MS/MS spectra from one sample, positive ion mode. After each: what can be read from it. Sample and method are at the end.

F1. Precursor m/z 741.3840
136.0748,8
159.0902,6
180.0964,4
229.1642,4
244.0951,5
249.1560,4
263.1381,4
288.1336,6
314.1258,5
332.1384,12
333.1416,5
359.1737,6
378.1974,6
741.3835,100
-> Tentative composition C32H62NaO17+. This ion alone may not settle the call. Retention 256 s.

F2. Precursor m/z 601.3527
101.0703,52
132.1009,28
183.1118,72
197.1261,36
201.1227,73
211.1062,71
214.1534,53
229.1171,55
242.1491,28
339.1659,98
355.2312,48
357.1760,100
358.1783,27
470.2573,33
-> C27H49N6O9+; most likely C27H48N6O9 as [M+H]+. No structure assigned. Class: Carboxylic acids and derivatives. Retention 257 s.
Fragment ions: m/z 101.0703 C4H9N2O+; m/z 132.1009 C6H14NO2+; m/z 183.1118 C9H15N2O2+; m/z 197.1261 C8H15N5O+•; m/z 201.1227 C9H17N2O3+; m/z 211.1062 C10H15N2O3+; m/z 214.1534 C10H20N3O2+; m/z 229.1171 C10H17N2O4+; m/z 242.1491 C11H20N3O3+; m/z 339.1659 C15H23N4O5+; m/z 357.1760 C15H25N4O6+; m/z 470.2573 C21H36N5O7+

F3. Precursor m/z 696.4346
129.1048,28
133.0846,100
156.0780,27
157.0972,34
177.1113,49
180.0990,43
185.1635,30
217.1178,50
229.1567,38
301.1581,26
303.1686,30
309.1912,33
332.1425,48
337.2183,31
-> Tentative composition C30H66NO16+. A better scan would help confirm this. Retention 258 s.

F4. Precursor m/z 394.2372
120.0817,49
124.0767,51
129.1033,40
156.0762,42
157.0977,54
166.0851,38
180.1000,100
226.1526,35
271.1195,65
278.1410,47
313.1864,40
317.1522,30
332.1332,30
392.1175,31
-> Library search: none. No confident formula. Fragments with one fitting formula: 156.0762 C6H10N3O2+. Retention 260 s.

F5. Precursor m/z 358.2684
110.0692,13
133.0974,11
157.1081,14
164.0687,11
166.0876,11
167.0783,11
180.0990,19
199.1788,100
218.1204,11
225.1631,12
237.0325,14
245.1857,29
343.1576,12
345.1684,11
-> C18H36N3O4+; most likely C18H35N3O4 as [M+H]+. No structure assigned. A better scan would help confirm this. Retention 262 s.
Chance of each structure for C18H35N3O4 [M+H]+: 14% Leu-leu-leu, CC(C)CC(N)C(=O)NC(CC(C)C)C(=O)NC(CC(C)C)C(=O)O; 3% Ile-Ile-Ile, CCC(C)C(N)C(=O)NC(C(=O)NC(C(=O)O)C(C)CC)C(C)CC; 83% other
Fragment ions: m/z 133.0974 C5H13N2O2+; m/z 199.1788 C11H23N2O+; m/z 225.1631 C17H21+; m/z 245.1857 C12H25N2O3+

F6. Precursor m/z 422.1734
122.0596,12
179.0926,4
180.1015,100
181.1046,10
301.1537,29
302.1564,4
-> Tentative composition C20H28N3O5S+. Retention 263 s.
Fragment ions: m/z 122.0596 C7H8NO+; m/z 180.1015 C10H14NO2+; m/z 301.1537 C17H21N2O3+

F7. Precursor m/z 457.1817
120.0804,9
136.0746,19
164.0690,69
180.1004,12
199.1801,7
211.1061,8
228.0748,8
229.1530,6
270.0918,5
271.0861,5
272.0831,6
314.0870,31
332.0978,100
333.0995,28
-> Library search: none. No confident formula. Fragments with one fitting formula: 120.0804 C8H10N+. Retention 263 s.

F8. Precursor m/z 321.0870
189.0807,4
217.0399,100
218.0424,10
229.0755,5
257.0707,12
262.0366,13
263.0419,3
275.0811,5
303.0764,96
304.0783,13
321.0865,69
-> Reads as metal adduct ion. Retention 264 s.

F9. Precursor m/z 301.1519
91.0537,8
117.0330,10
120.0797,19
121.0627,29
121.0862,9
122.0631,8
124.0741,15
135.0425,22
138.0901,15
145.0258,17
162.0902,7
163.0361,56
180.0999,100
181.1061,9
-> C15H22N2NaO3+; most likely C15H22N2O3 as [M+Na]+. No structure assigned. Retention 266 s.
Chance of each structure for C15H22N2O3 [M+Na]+: 14% N-(6-aminohexyl)-3-(3,4-dihydroxyphenyl)prop-2-enamide, NCCCCCCNC(=O)C=Cc1ccc(O)c(O)c1; 86% other
Fragment ions: m/z 91.0537 C7H7+; m/z 117.0330 C8H5O+; m/z 120.0797 C8H10N+; m/z 121.0627 C6H10NaO+; m/z 121.0862 C5H13O3+; m/z 138.0901 C8H12NO+; m/z 145.0258 C7H6NaO2+; m/z 162.0902 C10H12NO+; m/z 163.0361 C7H8NaO3+; m/z 180.0999 C8H15NNaO2+

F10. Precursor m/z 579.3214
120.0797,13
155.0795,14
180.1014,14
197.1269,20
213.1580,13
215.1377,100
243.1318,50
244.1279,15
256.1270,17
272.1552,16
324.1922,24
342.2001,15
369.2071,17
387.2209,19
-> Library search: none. No confident formula. Fragments with one fitting formula: 120.0797 C8H10N+. Retention 268 s.

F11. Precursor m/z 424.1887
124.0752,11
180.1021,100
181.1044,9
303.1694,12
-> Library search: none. Tentative formulas, best first: C20H30N3O5S+ 0.13. Retention 270 s.

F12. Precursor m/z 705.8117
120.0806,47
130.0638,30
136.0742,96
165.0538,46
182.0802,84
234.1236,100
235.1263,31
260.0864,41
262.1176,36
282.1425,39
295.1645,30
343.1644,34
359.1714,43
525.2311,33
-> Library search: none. No confident formula. Fragments with one fitting formula: 130.0638 C9H8N+, 120.0806 C8H10N+. Commonly read as 130.0638 (indole methylene), 120.0806 (phenylalanine immonium), though other structures fit. Retention 271 s.

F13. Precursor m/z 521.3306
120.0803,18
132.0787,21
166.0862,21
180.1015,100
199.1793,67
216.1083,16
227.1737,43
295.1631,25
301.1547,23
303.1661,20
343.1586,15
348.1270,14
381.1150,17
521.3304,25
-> Tentative composition C27H45N4O6+. A better scan would help confirm this. Retention 274 s.
Fragment ions: m/z 120.0803 C8H10N+; m/z 166.0862 C9H12NO2+; m/z 180.1015 C10H14NO2+; m/z 199.1793 C11H23N2O+; m/z 227.1737 C12H23N2O2+; m/z 295.1631 C15H23N2O4+; m/z 301.1547 C17H21N2O3+; m/z 303.1661 C12H23N4O5+; m/z 343.1586 C14H23N4O6+; m/z 521.3304 C27H45N4O6+ (precursor)

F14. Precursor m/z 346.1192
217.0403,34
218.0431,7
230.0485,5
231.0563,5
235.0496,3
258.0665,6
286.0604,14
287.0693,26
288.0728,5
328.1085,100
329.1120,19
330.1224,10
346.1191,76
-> Likely 3-oxociprofloxacin, O=C1CN(c2cc3c(cc2F)c(=O)c(C(=O)O)cn3C2CC2)CCN1 (C17H16FN3O4, [M+H]+). Class: Quinolines and derivatives. Retention 277 s.
Chance of each structure for C17H16FN3O4 [M+H]+: 71% 3-oxociprofloxacin, O=C1CN(c2cc3c(cc2F)c(=O)c(C(=O)O)cn3C2CC2)CCN1; 29% other
Fragment ions: m/z 217.0403 C11H6FN2O2+; m/z 231.0563 C12H8FN2O2+; m/z 286.0604 C14H9FN3O3+; m/z 328.1085 C17H15FN3O3+; m/z 346.1191 C17H17FN3O4+ (precursor)

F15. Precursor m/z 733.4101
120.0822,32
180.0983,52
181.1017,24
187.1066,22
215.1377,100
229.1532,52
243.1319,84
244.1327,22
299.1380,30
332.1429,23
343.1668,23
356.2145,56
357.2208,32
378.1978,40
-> Tentative composition C36H57N6O10+. A better scan would help confirm this. Retention 277 s.
Fragment ions: m/z 187.1066 C8H15N2O3+; m/z 215.1377 C10H19N2O3+; m/z 229.1532 C11H21N2O3+; m/z 299.1380 C17H19N2O3+; m/z 378.1978 C14H28N5O7+

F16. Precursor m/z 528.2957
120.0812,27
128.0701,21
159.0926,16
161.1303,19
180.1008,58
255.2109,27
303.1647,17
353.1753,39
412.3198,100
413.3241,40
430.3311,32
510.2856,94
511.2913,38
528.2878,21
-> Tentative composition C27H46NO7S+. A better scan would help confirm this. Retention 280 s.
Fragment ions: m/z 120.0812 C8H10N+; m/z 128.0701 C6H10NO2+; m/z 180.1008 C10H14NO2+; m/z 255.2109 C19H27+; m/z 303.1647 C18H25NOS+•; m/z 353.1753 C19H29O4S+; m/z 430.3311 C27H44NO3+; m/z 510.2856 C27H44NO6S+

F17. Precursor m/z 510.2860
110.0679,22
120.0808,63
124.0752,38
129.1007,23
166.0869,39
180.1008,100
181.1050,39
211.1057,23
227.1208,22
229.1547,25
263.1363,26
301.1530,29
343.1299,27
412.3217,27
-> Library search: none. No confident formula. Fragments with one fitting formula: 120.0808 C8H10N+. Commonly read as 120.0808 (phenylalanine immonium), though other structures fit. Retention 281 s.

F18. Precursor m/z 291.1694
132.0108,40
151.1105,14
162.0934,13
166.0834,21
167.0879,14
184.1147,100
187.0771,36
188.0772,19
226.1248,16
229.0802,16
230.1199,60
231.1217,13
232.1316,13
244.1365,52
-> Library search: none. No confident formula. Retention 282 s.

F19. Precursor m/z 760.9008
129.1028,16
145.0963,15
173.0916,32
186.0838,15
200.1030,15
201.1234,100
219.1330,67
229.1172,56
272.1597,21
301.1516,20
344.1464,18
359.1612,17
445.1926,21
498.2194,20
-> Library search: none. No confident formula. Fragments with one fitting formula: 173.0916 C7H13N2O3+, 145.0963 C6H13N2O2+. Retention 285 s.

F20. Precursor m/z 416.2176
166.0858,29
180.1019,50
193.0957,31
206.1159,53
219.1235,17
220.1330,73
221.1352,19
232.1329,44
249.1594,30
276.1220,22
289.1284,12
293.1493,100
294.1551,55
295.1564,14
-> Tentative composition C22H30N3O5+. Retention 285 s.
Fragment ions: m/z 166.0858 C9H12NO2+; m/z 180.1019 C10H14NO2+; m/z 193.0957 C10H13N2O2+; m/z 206.1159 C12H16NO2+; m/z 220.1330 C13H18NO2+; m/z 232.1329 C14H18NO2+; m/z 249.1594 C14H21N2O2+; m/z 276.1220 C15H18NO4+; m/z 289.1284 C16H19NO4+•; m/z 293.1493 C15H21N2O4+; m/z 294.1551 C15H22N2O4+•

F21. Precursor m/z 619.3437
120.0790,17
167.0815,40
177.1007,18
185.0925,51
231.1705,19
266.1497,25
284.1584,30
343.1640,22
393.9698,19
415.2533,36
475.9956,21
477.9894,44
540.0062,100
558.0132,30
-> C30H47N6O8+; most likely C30H46N6O8 as [M+H]+. No structure assigned. Retention 285 s.

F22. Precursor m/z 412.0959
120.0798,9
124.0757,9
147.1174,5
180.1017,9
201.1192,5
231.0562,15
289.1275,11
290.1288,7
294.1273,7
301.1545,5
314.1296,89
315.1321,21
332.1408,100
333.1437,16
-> Tentatively sulfociprofloxacin, O=C(O)c1cn(C2CC2)c2cc(N3CCN(S(=O)(=O)O)CC3)c(F)cc2c1=O or a related isomer (C17H18FN3O6S, [M+H]+). Retention 285 s.
Chance of each structure for C17H18FN3O6S [M+H]+: 42% sulfociprofloxacin, O=C(O)c1cn(C2CC2)c2cc(N3CCN(S(=O)(=O)O)CC3)c(F)cc2c1=O; 58% other
Fragment ions: m/z 120.0798 C8H10N+; m/z 231.0562 C12H8FN2O2+; m/z 290.1288 C15H17FN3O2+; m/z 314.1296 C17H17FN3O2+; m/z 332.1408 C17H19FN3O3+

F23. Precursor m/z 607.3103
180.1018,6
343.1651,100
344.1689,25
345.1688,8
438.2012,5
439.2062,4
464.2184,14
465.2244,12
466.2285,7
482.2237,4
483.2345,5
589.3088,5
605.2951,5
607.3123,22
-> C33H43N4O7+; most likely C33H42N4O7 as [M+H]+. No structure assigned. Class: Tetrapyrroles and derivatives. Retention 286 s.
Fragment ions: m/z 180.1018 C10H14NO2+; m/z 343.1651 C19H23N2O4+; m/z 438.2012 C24H28N3O5+; m/z 465.2244 C28H33O6+; m/z 607.3123 C33H43N4O7+ (precursor)

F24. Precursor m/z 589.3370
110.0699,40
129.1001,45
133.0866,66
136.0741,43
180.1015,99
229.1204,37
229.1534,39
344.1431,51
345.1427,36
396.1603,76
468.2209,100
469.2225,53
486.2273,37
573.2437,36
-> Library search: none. No confident formula. Retention 287 s.

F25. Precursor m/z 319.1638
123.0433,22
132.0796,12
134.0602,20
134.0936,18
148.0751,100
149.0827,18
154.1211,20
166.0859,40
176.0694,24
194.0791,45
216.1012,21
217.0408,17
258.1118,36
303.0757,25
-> C17H23N2O4+; most likely C17H22N2O4 as [M+H]+. No structure assigned. A better scan would help confirm this. Retention 288 s.
Chance of each structure for C17H22N2O4 [M+H]+: 11% CCc1c(Cc2[nH]c(C(=O)O)c(C)c2CC)[nH]c(C(=O)O)c1C; 89% other
Fragment ions: m/z 123.0433 C7H7O2+; m/z 132.0796 C9H10N+; m/z 134.0602 C8H8NO+; m/z 148.0751 C9H10NO+; m/z 149.0827 C9H11NO+•; m/z 154.1211 C9H16NO+; m/z 166.0859 C9H12NO2+; m/z 176.0694 C10H10NO2+; m/z 216.1012 C13H14NO2+; m/z 258.1118 C15H16NO3+

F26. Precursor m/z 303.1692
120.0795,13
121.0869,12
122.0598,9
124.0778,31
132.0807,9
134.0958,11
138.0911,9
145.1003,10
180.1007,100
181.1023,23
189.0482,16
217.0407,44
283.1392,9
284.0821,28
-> Tentative composition C17H23N2O3+. A better scan would help confirm this. Retention 289 s.

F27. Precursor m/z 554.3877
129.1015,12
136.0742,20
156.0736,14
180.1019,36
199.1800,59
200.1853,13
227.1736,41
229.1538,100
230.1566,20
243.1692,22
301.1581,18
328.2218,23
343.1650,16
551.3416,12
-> C28H52N5O6+; most likely C28H51N5O6 as [M+H]+. No structure assigned. A better scan would help confirm this. Retention 290 s.
Fragment ions: m/z 129.1015 C6H13N2O+; m/z 136.0742 C6H8N4+•; m/z 180.1019 C10H14NO2+; m/z 199.1800 C11H23N2O+; m/z 229.1538 C11H21N2O3+; m/z 243.1692 C12H23N2O3+; m/z 301.1581 C22H21O+; m/z 328.2218 C16H30N3O4+

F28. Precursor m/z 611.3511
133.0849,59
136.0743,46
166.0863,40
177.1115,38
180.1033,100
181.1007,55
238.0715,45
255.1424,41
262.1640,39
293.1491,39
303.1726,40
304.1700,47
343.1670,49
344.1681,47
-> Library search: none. No confident formula. Fragments with one fitting formula: 166.0863 C9H12NO2+. Retention 290 s.

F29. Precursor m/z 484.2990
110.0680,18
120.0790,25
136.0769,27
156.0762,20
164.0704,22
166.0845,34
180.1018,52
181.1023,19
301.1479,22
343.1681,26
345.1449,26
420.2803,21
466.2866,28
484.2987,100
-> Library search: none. No confident formula. Neutral losses: H2O to 466.2866, CH2O2 + H2O to 420.2803. Fragments with one fitting formula: 156.0762 C6H10N3O2+. Retention 292 s.

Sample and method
Organisms in the study include: Homo sapiens, Rattus norvegicus
Mass spectrometer: maXis
Preparation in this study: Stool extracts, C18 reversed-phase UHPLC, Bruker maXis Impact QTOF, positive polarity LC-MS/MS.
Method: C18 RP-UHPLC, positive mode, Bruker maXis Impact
Material: stool
Study: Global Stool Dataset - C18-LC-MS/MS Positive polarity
Keywords: Stool
